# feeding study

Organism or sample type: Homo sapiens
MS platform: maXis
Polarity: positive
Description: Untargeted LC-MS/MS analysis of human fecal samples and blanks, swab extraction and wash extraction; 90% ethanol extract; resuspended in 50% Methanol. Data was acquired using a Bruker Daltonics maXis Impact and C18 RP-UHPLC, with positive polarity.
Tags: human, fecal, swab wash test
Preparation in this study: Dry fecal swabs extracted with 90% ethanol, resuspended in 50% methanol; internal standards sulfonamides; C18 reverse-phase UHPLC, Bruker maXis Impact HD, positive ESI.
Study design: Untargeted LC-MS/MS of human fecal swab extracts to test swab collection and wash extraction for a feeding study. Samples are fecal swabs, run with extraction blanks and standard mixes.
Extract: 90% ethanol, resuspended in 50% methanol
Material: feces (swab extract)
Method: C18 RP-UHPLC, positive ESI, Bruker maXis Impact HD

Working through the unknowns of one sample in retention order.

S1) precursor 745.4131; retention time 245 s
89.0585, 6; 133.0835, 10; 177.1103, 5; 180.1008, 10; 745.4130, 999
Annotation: Tentative composition C32H66NaO17+. This ion alone may not settle the call.

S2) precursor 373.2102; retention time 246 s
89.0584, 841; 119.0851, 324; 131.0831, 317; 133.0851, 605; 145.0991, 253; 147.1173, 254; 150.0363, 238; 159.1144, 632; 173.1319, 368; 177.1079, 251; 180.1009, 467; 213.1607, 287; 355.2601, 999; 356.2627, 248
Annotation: Tentative composition C16H29N4O6+. This spectrum alone may not be enough to confirm it.

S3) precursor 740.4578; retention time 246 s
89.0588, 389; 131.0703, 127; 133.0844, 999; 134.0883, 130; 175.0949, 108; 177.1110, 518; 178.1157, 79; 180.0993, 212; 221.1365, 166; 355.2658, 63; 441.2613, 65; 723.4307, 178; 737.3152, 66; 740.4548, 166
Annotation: Tentatively HO-PEG16-OH, OCCOCCOCCOCCOCCOCCOCCOCCOCCOCCOCCOCCOCCOCCOCCOCCO (C32H66O17, [M+NH4]+). Class: Organooxygen compounds.
Peaks:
- m/z 89.0588 C4H9O2+
- m/z 131.0703 C6H11O3+
- m/z 133.0844 C6H13O3+
- m/z 175.0949 C8H15O4+
- m/z 177.1110 C8H17O4+
- m/z 221.1365 C10H21O5+
- m/z 723.4307 C32H67O17+ loss of NH3
- m/z 740.4548 precursor
Chance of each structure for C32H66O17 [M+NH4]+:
- HO-PEG16-OH, OCCOCCOCCOCCOCCOCCOCCOCCOCCOCCOCCOCCOCCOCCOCCOCCO, p=65%
- something else, p=35%

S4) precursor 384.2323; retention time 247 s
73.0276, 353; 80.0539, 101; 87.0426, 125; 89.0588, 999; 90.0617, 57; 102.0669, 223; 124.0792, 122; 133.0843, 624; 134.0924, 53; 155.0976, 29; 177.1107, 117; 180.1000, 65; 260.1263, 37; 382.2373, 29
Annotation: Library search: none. Formula: undetermined. Low-mass fragments fit 89.0588 C4H9O2+, 87.0426 C4H7O2+, 73.0276 C3H5O2+. Possible markers: 89.0588 (polyethylene glycol unit).

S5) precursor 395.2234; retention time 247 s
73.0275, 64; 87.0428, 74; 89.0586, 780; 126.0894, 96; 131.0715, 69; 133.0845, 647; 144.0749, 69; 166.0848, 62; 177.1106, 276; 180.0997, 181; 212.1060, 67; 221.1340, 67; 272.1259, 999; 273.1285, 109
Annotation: Likely magnesium adduct ion: MgC18H33N3O5+.

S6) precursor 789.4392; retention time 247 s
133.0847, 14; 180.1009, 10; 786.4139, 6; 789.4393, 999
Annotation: Tentative composition C34H70NaO18+. This ion alone may not settle the call.

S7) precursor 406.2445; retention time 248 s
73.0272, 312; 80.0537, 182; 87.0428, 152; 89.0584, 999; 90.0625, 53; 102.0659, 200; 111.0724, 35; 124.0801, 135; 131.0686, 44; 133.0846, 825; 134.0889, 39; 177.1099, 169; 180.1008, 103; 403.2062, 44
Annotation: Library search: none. Formula: undetermined. Low-mass fragments fit 89.0584 C4H9O2+, 87.0428 C4H7O2+, 73.0272 C3H5O2+. Possible markers: 89.0584 (polyethylene glycol unit).

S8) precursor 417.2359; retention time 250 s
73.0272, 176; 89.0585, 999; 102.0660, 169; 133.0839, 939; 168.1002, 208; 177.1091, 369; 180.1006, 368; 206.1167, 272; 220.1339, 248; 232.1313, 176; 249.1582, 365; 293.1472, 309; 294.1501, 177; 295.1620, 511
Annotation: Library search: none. Formula: undetermined. Low-mass fragments fit 89.0585 C4H9O2+, 73.0272 C3H5O2+. Possible markers: 89.0585 (polyethylene glycol unit).

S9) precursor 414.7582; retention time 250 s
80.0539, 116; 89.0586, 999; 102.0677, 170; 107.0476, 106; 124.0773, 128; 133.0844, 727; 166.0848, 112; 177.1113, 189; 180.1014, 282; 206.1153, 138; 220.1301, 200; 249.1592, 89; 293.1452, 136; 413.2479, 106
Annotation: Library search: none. Formula: undetermined. Low-mass fragments fit 89.0586 C4H9O2+. Possible markers: 89.0586 (polyethylene glycol unit).

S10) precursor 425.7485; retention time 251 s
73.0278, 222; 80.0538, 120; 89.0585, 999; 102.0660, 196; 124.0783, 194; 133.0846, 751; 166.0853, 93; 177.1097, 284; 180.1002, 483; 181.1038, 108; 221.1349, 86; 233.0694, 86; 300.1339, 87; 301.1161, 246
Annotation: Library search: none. Formula: undetermined. Low-mass fragments fit 89.0585 C4H9O2+, 73.0278 C3H5O2+. Possible markers: 89.0585 (polyethylene glycol unit).

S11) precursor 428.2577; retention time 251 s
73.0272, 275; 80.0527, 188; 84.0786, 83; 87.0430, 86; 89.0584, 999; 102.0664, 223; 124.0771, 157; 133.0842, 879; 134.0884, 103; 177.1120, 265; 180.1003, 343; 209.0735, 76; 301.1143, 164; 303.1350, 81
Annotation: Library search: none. Formula: undetermined. Low-mass fragments fit 89.0584 C4H9O2+, 87.0430 C4H7O2+, 73.0272 C3H5O2+. Possible markers: 89.0584 (polyethylene glycol unit).

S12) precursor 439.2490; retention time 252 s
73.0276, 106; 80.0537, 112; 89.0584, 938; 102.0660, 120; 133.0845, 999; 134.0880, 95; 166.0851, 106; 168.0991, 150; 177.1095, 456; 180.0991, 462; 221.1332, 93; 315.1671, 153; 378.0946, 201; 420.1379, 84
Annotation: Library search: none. Formula: undetermined. Low-mass fragments fit 89.0584 C4H9O2+, 73.0276 C3H5O2+. Possible markers: 89.0584 (polyethylene glycol unit).

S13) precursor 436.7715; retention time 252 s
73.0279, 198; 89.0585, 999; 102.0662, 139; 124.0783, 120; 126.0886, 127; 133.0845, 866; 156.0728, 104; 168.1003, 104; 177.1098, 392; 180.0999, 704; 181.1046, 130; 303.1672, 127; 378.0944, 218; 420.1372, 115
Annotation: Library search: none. Formula: undetermined. Low-mass fragments fit 89.0585 C4H9O2+, 73.0279 C3H5O2+. Possible markers: 89.0585 (polyethylene glycol unit).

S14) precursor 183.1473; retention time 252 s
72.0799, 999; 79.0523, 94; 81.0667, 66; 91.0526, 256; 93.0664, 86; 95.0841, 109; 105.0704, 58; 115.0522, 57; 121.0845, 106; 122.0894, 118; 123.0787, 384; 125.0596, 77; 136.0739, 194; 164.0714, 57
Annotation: Tentative composition C10H19N2O+. This spectrum alone may not be enough to confirm it.
Peaks:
- m/z 72.0799 C4H10N+
- m/z 95.0841 C7H11+ loss of C3H8N2O
- m/z 105.0704 C8H9+ loss of C2H10N2O

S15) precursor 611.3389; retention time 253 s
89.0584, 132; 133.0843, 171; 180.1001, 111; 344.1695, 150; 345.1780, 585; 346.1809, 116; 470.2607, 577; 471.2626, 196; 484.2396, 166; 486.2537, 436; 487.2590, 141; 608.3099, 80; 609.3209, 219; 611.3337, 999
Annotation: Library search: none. Formula: undetermined. Low-mass fragments fit 89.0584 C4H9O2+. Possible markers: 89.0584 (polyethylene glycol unit).

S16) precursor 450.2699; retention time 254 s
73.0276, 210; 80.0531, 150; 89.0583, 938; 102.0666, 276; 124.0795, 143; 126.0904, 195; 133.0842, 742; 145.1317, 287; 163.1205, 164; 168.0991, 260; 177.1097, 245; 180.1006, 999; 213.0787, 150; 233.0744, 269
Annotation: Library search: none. Formula: undetermined. Low-mass fragments fit 89.0583 C4H9O2+, 73.0276 C3H5O2+. Possible markers: 89.0583 (polyethylene glycol unit).

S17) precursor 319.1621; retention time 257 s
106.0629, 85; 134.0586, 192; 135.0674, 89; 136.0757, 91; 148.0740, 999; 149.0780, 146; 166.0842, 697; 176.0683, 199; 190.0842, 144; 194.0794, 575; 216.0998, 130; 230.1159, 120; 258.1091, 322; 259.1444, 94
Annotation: C17H23N2O4+; most likely C17H22N2O4 as [M+H]+. No structure assigned.
Peaks:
- m/z 134.0586 C8H8NO+
- m/z 136.0757 C8H10NO+
- m/z 148.0740 C9H10NO+
- m/z 190.0842 C11H12NO2+
- m/z 194.0794 C10H12NO3+
- m/z 216.0998 C13H14NO2+
- m/z 230.1159 C14H16NO2+ loss of C3H7NO2
- m/z 259.1444 C15H19N2O2+ loss of C2H4O2

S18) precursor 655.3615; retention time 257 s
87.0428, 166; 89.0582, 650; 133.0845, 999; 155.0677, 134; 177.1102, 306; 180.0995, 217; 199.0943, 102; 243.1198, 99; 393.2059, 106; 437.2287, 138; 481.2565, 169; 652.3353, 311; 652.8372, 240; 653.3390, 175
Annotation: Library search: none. Formula: undetermined. Low-mass fragments fit 89.0582 C4H9O2+, 87.0428 C4H7O2+. Possible markers: 89.0582 (polyethylene glycol unit).

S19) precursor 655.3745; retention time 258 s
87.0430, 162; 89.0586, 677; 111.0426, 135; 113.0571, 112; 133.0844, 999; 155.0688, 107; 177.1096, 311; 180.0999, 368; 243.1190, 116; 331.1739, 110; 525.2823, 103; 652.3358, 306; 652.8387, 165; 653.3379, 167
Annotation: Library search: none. Formula: undetermined. Low-mass fragments fit 89.0586 C4H9O2+, 87.0430 C4H7O2+. Possible markers: 89.0586 (polyethylene glycol unit).

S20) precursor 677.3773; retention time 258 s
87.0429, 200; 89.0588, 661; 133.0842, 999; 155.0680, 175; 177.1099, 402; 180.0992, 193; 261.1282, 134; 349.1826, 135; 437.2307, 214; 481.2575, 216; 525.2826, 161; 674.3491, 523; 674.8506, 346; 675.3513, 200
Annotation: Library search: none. Formula: undetermined. Low-mass fragments fit 89.0588 C4H9O2+, 87.0429 C4H7O2+. Possible markers: 89.0588 (polyethylene glycol unit).

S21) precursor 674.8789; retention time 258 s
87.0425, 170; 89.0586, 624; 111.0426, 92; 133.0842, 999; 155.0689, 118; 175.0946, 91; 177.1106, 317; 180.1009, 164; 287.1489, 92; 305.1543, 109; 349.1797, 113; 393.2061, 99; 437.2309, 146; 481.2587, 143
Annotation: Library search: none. Formula: undetermined. Low-mass fragments fit 89.0586 C4H9O2+, 87.0425 C4H7O2+. Possible markers: 89.0586 (polyethylene glycol unit).

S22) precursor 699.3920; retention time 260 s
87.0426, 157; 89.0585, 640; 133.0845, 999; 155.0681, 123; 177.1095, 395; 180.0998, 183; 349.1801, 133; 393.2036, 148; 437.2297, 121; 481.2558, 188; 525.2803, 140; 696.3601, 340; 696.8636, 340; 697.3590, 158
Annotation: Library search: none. Formula: undetermined. Low-mass fragments fit 89.0585 C4H9O2+, 87.0426 C4H7O2+. Possible markers: 89.0585 (polyethylene glycol unit).

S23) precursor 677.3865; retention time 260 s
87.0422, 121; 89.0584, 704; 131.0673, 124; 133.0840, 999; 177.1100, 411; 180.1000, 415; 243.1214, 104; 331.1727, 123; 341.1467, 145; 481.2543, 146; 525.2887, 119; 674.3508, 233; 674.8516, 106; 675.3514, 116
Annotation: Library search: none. Formula: undetermined. Low-mass fragments fit 89.0584 C4H9O2+. Possible markers: 89.0584 (polyethylene glycol unit).

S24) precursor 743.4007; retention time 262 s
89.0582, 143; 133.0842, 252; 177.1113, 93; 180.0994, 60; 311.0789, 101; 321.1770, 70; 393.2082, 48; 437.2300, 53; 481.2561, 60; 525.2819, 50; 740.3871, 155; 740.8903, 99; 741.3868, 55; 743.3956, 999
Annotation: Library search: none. Formula: undetermined. Low-mass fragments fit 89.0582 C4H9O2+. Possible markers: 89.0582 (polyethylene glycol unit).

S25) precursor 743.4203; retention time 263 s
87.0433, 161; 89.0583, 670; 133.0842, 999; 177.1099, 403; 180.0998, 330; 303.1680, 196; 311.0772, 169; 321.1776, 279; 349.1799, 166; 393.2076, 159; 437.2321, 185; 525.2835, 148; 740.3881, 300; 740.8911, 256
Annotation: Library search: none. Formula: undetermined. Low-mass fragments fit 89.0583 C4H9O2+, 87.0433 C4H7O2+. Possible markers: 89.0583 (polyethylene glycol unit).

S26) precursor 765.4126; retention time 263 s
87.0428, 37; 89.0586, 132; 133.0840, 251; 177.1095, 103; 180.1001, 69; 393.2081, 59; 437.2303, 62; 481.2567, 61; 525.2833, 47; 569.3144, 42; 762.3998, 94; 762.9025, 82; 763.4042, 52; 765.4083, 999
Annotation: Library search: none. Formula: undetermined. Low-mass fragments fit 89.0586 C4H9O2+, 87.0428 C4H7O2+. Possible markers: 89.0586 (polyethylene glycol unit).

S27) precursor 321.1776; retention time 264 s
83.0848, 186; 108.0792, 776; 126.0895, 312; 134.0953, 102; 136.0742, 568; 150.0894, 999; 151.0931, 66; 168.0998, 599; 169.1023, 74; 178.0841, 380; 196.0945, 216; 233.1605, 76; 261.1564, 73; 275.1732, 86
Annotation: C17H25N2O4+; most likely C17H24N2O4 as [M+H]+. No structure assigned.

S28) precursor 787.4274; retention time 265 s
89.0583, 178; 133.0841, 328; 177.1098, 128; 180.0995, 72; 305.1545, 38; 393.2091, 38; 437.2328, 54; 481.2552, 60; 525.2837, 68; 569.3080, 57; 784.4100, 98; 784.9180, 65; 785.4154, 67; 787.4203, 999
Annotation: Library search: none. Formula: undetermined. Low-mass fragments fit 89.0583 C4H9O2+. Possible markers: 89.0583 (polyethylene glycol unit).

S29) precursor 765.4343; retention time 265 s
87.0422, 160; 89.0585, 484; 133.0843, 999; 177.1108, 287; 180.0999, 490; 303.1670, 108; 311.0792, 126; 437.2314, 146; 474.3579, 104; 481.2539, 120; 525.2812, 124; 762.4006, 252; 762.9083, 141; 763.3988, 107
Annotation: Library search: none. Formula: undetermined. Low-mass fragments fit 89.0585 C4H9O2+. Possible markers: 89.0585 (polyethylene glycol unit).
